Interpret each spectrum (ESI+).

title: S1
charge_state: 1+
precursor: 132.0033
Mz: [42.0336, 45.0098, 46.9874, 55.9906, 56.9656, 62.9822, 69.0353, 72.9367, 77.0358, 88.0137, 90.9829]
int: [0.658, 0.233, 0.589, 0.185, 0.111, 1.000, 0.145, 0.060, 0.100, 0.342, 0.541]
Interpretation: Reads as inorganic or metal-containing ion. RT = 4.1 min

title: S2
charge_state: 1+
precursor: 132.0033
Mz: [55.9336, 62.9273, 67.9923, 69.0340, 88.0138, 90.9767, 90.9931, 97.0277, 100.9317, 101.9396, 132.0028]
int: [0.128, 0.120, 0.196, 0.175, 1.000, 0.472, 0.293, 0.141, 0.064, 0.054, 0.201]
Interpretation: Reads as salt cluster ion (C3H4NO2Na2+). A better scan would help confirm this. RT = 4.1 min

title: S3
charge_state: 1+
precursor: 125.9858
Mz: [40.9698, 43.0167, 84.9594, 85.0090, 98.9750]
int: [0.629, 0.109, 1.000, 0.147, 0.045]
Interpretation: Reads as inorganic or metal-containing ion. RT = 4.1 min

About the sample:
Organism: Aspergillus section Flavi
Mass spectrometer: Agilent Quadrupole Time-of-Flight LC/MS
Study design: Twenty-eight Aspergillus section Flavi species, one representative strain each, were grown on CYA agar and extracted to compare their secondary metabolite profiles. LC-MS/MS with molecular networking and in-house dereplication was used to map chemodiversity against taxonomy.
This injection: material: agar culture plugs; time: 7 days; medium: Czapek yeast agar (CYA); extract: isopropanol:ethyl acetate (1:3) with 1% formic acid
Project: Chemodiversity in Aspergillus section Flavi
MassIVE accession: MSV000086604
